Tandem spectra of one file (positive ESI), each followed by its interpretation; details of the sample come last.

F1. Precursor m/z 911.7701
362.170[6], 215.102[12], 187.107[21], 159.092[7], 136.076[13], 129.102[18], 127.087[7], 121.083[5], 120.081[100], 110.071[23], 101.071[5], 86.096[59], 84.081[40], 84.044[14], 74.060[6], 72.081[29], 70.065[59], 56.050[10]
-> Low-mass fragments fit 159.092 C10H11N2+, 136.076 C8H10NO+, 129.102 C6H13N2O+, 127.087 C6H11N2O+, 120.081 C8H10N+, 110.071 C5H8N3+, 101.071 C4H9N2O+, 86.096 C5H12N+, 84.081 C5H10N+, 84.044 C4H6NO+, 74.060 C3H8NO+, 72.081 C4H10N+, 70.065 C4H8N+, 56.050 C3H6N+. Possible markers: 120.081 (phenylalanine immonium), 110.071 (histidine immonium), 86.096 (leucine or isoleucine immonium). RT = 5.2 min

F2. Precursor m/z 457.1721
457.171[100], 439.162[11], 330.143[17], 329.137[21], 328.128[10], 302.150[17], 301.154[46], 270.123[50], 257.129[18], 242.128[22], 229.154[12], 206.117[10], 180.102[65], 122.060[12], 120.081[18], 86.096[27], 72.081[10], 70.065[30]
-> Neutral losses: H2O to 439.162. Formula candidates: C22H25N4O7+, score 0.50. If right, neutral C22H24N4O7, [M+H]+. If C22H25N4O7+: peaks explained: 439.162 C22H23N4O6+, 330.143 C17H20N3O4+, 328.128 C17H18N3O4+, 302.150 C16H20N3O3+, 301.154 C17H21N2O3+, 270.123 C15H16N3O2+, 257.129 C15H17N2O2+, 242.128 C14H16N3O+, 206.117 C12H16NO2+, 180.102 C10H14NO2+, 122.060 C7H8NO+, 120.081 C8H10N+, 86.096 C5H12N+, 72.081 C4H10N+, 70.065 C4H8N+. RT = 4.5 min

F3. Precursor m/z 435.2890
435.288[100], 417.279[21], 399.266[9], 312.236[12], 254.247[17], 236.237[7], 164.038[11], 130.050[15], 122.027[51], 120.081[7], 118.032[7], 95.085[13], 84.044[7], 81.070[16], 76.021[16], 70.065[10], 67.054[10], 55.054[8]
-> Neutral losses: H2O to 417.279. Low-mass fragments fit 130.050 C5H8NO3+, 120.081 C8H10N+, 95.085 C7H11+, 84.044 C4H6NO+, 81.070 C6H9+, 70.065 C4H8N+, 67.054 C5H7+, 55.054 C4H7+. Possible markers: 70.065 (proline immonium). Formula candidates: C21H43N2O5S+, score 0.12. RT = 4.7 min

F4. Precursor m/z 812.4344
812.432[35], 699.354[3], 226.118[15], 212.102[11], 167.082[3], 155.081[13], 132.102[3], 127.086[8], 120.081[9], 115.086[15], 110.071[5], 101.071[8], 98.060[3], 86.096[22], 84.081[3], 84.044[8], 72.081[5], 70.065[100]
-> Low-mass fragments fit 155.081 C7H11N2O2+, 127.086 C6H11N2O+, 120.081 C8H10N+, 115.086 C5H11N2O+, 101.071 C4H9N2O+, 86.096 C5H12N+, 84.044 C4H6NO+, 70.065 C4H8N+. Possible markers: 86.096 (leucine or isoleucine immonium), 70.065 (proline immonium). RT = 4.2 min

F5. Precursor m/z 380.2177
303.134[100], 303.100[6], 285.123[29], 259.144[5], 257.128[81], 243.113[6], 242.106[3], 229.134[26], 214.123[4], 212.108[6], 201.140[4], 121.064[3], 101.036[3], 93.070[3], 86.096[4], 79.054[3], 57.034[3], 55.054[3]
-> Tentative composition C19H30N3O5+. (p = 0.82). RT = 4.8 min.
Assigned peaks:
303.134 = C16H19N2O4+ (C3H11NO lost)
285.123 = C16H17N2O3+ (C3H13NO2 lost)
259.144 = C15H19N2O2+
229.134 = C14H17N2O+
214.123 = C14H16NO+

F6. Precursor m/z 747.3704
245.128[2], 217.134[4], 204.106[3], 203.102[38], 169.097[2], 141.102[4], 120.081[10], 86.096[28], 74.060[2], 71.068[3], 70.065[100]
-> Low-mass fragments fit 120.081 C8H10N+, 86.096 C5H12N+, 70.065 C4H8N+. Possible markers: 86.096 (leucine or isoleucine immonium), 70.065 (proline immonium). RT = 4.9 min

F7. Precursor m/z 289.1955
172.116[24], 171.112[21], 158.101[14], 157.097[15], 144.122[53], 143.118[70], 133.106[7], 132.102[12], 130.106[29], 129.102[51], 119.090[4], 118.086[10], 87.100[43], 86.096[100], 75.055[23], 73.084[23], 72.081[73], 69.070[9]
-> Tentative composition C13H26N3O4+. What was isolated is the M+1 isotope of that ion. (p = 0.53). RT = 3.6 min

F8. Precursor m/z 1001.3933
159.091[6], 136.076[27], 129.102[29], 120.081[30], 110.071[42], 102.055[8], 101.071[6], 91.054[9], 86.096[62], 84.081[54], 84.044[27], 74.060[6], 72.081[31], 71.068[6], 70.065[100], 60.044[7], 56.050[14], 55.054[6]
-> Low-mass fragments fit 159.091 C10H11N2+, 136.076 C8H10NO+, 129.102 C6H13N2O+, 120.081 C8H10N+, 110.071 C5H8N3+, 102.055 C4H8NO2+, 101.071 C4H9N2O+, 91.054 C7H7+, 86.096 C5H12N+, 84.081 C5H10N+, 84.044 C4H6NO+, 74.060 C3H8NO+, 72.081 C4H10N+, 70.065 C4H8N+, 60.044 C2H6NO+, 56.050 C3H6N+, 55.054 C4H7+. Possible markers: 136.076 (tyrosine immonium), 120.081 (phenylalanine immonium), 110.071 (histidine immonium). RT = 4.9 min

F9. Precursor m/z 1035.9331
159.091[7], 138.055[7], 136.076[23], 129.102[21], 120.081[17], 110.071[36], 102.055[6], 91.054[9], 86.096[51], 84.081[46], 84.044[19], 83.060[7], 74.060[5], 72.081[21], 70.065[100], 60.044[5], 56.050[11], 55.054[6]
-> Low-mass fragments fit 159.091 C10H11N2+, 138.055 C7H8NO2+, 136.076 C8H10NO+, 129.102 C6H13N2O+, 120.081 C8H10N+, 110.071 C5H8N3+, 102.055 C4H8NO2+, 91.054 C7H7+, 86.096 C5H12N+, 84.081 C5H10N+, 84.044 C4H6NO+, 83.060 C4H7N2+, 72.081 C4H10N+, 70.065 C4H8N+, 60.044 C2H6NO+, 56.050 C3H6N+, 55.054 C4H7+. Possible markers: 136.076 (tyrosine immonium), 120.081 (phenylalanine immonium), 110.071 (histidine immonium). RT = 4.9 min

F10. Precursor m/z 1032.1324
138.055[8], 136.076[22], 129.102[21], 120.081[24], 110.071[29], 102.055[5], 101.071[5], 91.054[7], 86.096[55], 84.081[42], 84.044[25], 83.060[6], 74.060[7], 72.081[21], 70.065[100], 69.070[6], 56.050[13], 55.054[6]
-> Low-mass fragments fit 138.055 C7H8NO2+, 136.076 C8H10NO+, 129.102 C6H13N2O+, 120.081 C8H10N+, 110.071 C5H8N3+, 102.055 C4H8NO2+, 101.071 C4H9N2O+, 91.054 C7H7+, 86.096 C5H12N+, 84.081 C5H10N+, 84.044 C4H6NO+, 83.060 C4H7N2+, 74.060 C3H8NO+, 72.081 C4H10N+, 70.065 C4H8N+, 69.070 C5H9+, 56.050 C3H6N+, 55.054 C4H7+. Possible markers: 136.076 (tyrosine immonium), 120.081 (phenylalanine immonium), 110.071 (histidine immonium). RT = 4.9 min

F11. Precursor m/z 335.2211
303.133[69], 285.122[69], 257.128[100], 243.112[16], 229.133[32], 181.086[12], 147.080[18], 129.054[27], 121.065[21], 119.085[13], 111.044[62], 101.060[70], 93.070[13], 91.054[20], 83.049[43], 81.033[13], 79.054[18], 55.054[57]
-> Ion formula C20H31O4+; adduct and structure open. (p = 1.00). RT = 5.1 min.
Possible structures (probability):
PGI2, CCCCCC(O)C=CC1C(O)CC2OC(=CCCCC(=O)O)CC21 as [M+H-H2O]+ (0.25)
6-keto-PGF1a, CCCCCC(O)C=CC1C(O)CC(O)C1CC(=O)CCCCC(=O)O as [M+H-2H2O]+ (0.08)
none of these (0.67)
Assigned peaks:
181.086 = C10H13O3+
147.080 = C10H11O+
129.054 = C6H9O3+
121.065 = C8H9O+
119.085 = C9H11+
111.044 = C6H7O2+
101.060 = C5H9O2+
93.070 = C7H9+
91.054 = C7H7+
83.049 = C5H7O+
81.033 = C5H5O+
79.054 = C6H7+
55.054 = C4H7+

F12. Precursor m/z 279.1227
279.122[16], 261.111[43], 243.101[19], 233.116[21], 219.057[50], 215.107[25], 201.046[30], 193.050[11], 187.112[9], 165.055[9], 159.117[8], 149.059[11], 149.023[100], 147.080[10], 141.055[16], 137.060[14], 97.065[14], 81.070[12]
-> C15H19O5+; most likely C15H18O5 as [M+H]+. No structure assigned. (p = 0.82). RT = 5.0 min.
Assigned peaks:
279.122 = C15H19O5+ precursor
261.111 = C15H17O4+ (H2O lost)
243.101 = C15H15O3+ (2 H2O lost)
233.116 = C14H17O3+ (CH2O2 lost)
215.107 = C14H15O2+ (CH2O2 + H2O lost)
193.050 = C10H9O4+ (C5H10O lost)
187.112 = C13H15O+ (C2H4O4 lost)
165.055 = C9H9O3+
159.117 = C12H15+
149.059 = C9H9O2+
149.023 = C8H5O3+
147.080 = C10H11O+
141.055 = C7H9O3+
137.060 = C8H9O2+
97.065 = C6H9O+
81.070 = C6H9+

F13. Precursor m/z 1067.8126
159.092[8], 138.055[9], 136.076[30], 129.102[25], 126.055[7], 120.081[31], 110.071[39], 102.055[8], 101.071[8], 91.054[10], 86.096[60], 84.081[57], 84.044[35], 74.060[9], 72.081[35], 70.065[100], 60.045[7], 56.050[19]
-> Low-mass fragments fit 159.092 C10H11N2+, 138.055 C7H8NO2+, 136.076 C8H10NO+, 129.102 C6H13N2O+, 126.055 C6H8NO2+, 120.081 C8H10N+, 110.071 C5H8N3+, 102.055 C4H8NO2+, 101.071 C4H9N2O+, 91.054 C7H7+, 86.096 C5H12N+, 84.081 C5H10N+, 84.044 C4H6NO+, 74.060 C3H8NO+, 72.081 C4H10N+, 70.065 C4H8N+, 60.045 C2H6NO+, 56.050 C3H6N+. Possible markers: 136.076 (tyrosine immonium), 120.081 (phenylalanine immonium), 110.071 (histidine immonium). RT = 5.0 min

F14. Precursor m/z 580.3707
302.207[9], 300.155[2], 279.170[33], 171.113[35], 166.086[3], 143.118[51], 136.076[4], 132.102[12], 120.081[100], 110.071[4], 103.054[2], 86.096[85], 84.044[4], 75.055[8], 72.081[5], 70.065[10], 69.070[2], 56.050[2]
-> Tentative composition C29H50N5O7+. (p = 0.53). RT = 4.0 min.
Assigned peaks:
302.207 = C14H28N3O4+
279.170 = C15H23N2O3+
171.113 = C8H15N2O2+
143.118 = C7H15N2O+
132.102 = C6H14NO2+
120.081 = C8H10N+
86.096 = C5H12N+
75.055 = C2H7N2O+
72.081 = C4H10N+
70.065 = C4H8N+

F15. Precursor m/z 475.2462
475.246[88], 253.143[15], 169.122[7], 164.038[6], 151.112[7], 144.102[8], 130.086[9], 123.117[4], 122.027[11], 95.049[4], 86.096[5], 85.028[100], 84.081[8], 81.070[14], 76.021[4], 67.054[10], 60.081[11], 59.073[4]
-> C22H39N2O7S+; most likely C22H38N2O7S as [M+H]+. No structure assigned. (p = 0.78). RT = 4.9 min.
Possible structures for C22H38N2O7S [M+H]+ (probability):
CCCCCC=CC(CC(=O)OC(CC(=O)[O-])C[N+](C)(C)C)SCC(NC(C)=O)C(=O)O (in silico) (0.15)
none of these (0.85)
Assigned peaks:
475.246 = C22H39N2O7S+ precursor
253.143 = C14H21O4+
169.122 = C10H17O2+
164.038 = C5H10NO3S+
151.112 = C10H15O+
144.102 = C7H14NO2+
130.086 = C6H12NO2+
122.027 = C3H8NO2S+
86.096 = C5H12N+
85.028 = C4H5O2+
84.081 = C5H10N+
81.070 = C6H9+
76.021 = C2H6NS+
67.054 = C5H7+
60.081 = C3H10N+

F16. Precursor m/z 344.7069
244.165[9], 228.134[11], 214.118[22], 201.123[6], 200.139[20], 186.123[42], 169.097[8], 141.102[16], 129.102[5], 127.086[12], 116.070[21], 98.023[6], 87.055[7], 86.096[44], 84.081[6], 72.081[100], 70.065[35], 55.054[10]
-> Low-mass fragments fit 141.102 C7H13N2O+, 127.086 C6H11N2O+, 116.070 C5H10NO2+, 98.023 C4H4NO2+, 87.055 C3H7N2O+, 86.096 C5H12N+, 84.081 C5H10N+, 72.081 C4H10N+, 70.065 C4H8N+, 55.054 C4H7+. Possible markers: 86.096 (leucine or isoleucine immonium), 70.065 (proline immonium). RT = 3.7 min

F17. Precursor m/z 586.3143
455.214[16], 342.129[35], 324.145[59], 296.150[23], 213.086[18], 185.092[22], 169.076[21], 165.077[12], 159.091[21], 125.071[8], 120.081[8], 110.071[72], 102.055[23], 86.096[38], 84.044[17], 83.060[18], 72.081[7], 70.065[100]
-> Low-mass fragments fit 159.091 C10H11N2+, 125.071 C6H9N2O+, 120.081 C8H10N+, 110.071 C5H8N3+, 102.055 C4H8NO2+, 86.096 C5H12N+, 84.044 C4H6NO+, 83.060 C4H7N2+, 72.081 C4H10N+, 70.065 C4H8N+. Possible markers: 159.091 (tryptophan immonium), 110.071 (histidine immonium), 86.096 (leucine or isoleucine immonium). RT = 4.3 min

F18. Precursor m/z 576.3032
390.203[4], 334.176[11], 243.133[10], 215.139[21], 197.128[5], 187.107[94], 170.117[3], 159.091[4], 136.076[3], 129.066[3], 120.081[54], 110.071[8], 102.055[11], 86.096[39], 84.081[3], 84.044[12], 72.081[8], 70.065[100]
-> Low-mass fragments fit 120.081 C8H10N+, 110.071 C5H8N3+, 102.055 C4H8NO2+, 86.096 C5H12N+, 84.044 C4H6NO+, 72.081 C4H10N+, 70.065 C4H8N+. Possible markers: 120.081 (phenylalanine immonium), 86.096 (leucine or isoleucine immonium), 70.065 (proline immonium). Formula candidates: C28H42N5O8+, score 0.15. RT = 4.3 min

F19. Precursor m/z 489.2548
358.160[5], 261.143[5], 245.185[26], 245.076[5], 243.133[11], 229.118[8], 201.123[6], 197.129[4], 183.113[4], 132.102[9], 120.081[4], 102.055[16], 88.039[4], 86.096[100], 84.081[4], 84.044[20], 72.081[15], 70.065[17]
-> C21H37N4O9+; most likely C21H36N4O9 as [M+H]+. No structure assigned. Class: Polypeptides. (p = 0.89). RT = 3.8 min.
Assigned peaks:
358.160 = C15H24N3O7+
245.185 = C12H25N2O3+
245.076 = C9H13N2O6+
243.133 = C11H19N2O4+
229.118 = C10H17N2O4+
201.123 = C9H17N2O3+
197.129 = C10H17N2O2+
183.113 = C9H15N2O2+
132.102 = C6H14NO2+
120.081 = C8H10N+
102.055 = C4H8NO2+
88.039 = C3H6NO2+
86.096 = C5H12N+
84.081 = C5H10N+
84.044 = C4H6NO+
72.081 = C4H10N+
70.065 = C4H8N+

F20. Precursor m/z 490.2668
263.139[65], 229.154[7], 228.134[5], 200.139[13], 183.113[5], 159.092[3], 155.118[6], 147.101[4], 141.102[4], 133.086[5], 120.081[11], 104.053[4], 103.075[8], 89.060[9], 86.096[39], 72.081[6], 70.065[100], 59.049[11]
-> Tentative composition C24H36N5O6+. A better scan would help confirm this. (p = 0.88). RT = 4.4 min.
Assigned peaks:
263.139 = C14H19N2O3+
229.154 = C11H21N2O3+
228.134 = C10H18N3O3+
200.139 = C9H18N3O2+
183.113 = C9H15N2O2+
155.118 = C8H15N2O+
147.101 = C7H15O3+
120.081 = C8H10N+
103.075 = C5H11O2+
86.096 = C5H12N+
72.081 = C4H10N+
70.065 = C4H8N+
59.049 = C3H7O+

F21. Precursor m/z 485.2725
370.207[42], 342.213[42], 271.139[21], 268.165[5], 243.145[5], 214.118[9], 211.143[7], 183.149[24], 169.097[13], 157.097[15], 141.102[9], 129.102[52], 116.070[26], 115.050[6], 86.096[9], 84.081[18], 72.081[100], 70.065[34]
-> Low-mass fragments fit 169.097 C8H13N2O2+, 157.097 C7H13N2O2+, 141.102 C7H13N2O+, 129.102 C6H13N2O+, 116.070 C5H10NO2+, 115.050 C4H7N2O2+, 86.096 C5H12N+, 84.081 C5H10N+, 72.081 C4H10N+, 70.065 C4H8N+. Possible markers: 84.081 (lysine or pipecolate immonium), 70.065 (proline immonium). RT = 3.6 min

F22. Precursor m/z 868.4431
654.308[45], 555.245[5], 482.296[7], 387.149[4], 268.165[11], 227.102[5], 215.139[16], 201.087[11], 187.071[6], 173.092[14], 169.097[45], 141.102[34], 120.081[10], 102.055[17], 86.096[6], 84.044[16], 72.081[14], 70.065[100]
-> C38H62N9O14+; most likely C38H61N9O14 as [M+H]+. No structure assigned. (p = 0.89). RT = 4.0 min.
Assigned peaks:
654.308 = C28H44N7O11+
268.165 = C13H22N3O3+
227.102 = C10H15N2O4+
215.139 = C10H19N2O3+
201.087 = C8H13N2O4+
187.071 = C7H11N2O4+
173.092 = C7H13N2O3+
169.097 = C8H13N2O2+
141.102 = C7H13N2O+
120.081 = C8H10N+
102.055 = C4H8NO2+
86.096 = C5H12N+
84.044 = C4H6NO+
72.081 = C4H10N+
70.065 = C4H8N+

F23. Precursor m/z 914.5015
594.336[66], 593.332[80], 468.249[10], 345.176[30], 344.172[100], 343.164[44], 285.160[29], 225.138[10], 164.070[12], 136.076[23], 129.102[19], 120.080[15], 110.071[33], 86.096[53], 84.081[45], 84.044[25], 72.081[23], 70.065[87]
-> Low-mass fragments fit 136.076 C8H10NO+, 129.102 C6H13N2O+, 120.080 C8H10N+, 110.071 C5H8N3+, 86.096 C5H12N+, 84.081 C5H10N+, 84.044 C4H6NO+, 72.081 C4H10N+, 70.065 C4H8N+. Possible markers: 136.076 (tyrosine immonium), 120.080 (phenylalanine immonium), 110.071 (histidine immonium). RT = 4.8 min

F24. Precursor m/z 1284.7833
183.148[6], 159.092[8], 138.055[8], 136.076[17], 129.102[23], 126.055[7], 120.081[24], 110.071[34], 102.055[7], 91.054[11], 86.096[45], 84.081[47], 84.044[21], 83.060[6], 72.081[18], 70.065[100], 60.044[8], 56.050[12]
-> Low-mass fragments fit 159.092 C10H11N2+, 138.055 C7H8NO2+, 136.076 C8H10NO+, 129.102 C6H13N2O+, 126.055 C6H8NO2+, 120.081 C8H10N+, 110.071 C5H8N3+, 102.055 C4H8NO2+, 91.054 C7H7+, 86.096 C5H12N+, 84.081 C5H10N+, 84.044 C4H6NO+, 83.060 C4H7N2+, 72.081 C4H10N+, 70.065 C4H8N+, 60.044 C2H6NO+, 56.050 C3H6N+. Possible markers: 136.076 (tyrosine immonium), 120.081 (phenylalanine immonium), 110.071 (histidine immonium). RT = 4.9 min

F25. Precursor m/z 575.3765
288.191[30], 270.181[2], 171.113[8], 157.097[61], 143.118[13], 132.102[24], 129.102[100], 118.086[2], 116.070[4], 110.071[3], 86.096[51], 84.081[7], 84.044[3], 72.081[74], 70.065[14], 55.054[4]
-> Tentative composition C26H51N6O8+. (p = 0.52). RT = 3.7 min.
Assigned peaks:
288.191 = C13H26N3O4+
171.113 = C8H15N2O2+
157.097 = C7H13N2O2+
143.118 = C7H15N2O+
132.102 = C6H14NO2+
129.102 = C6H13N2O+
86.096 = C5H12N+
84.081 = C5H10N+
72.081 = C4H10N+
70.065 = C4H8N+

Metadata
Source: Mus musculus
Acquired on: Q Exactive
Data set: Undernourished Mouse Metabolomics Protein Restriction
MassIVE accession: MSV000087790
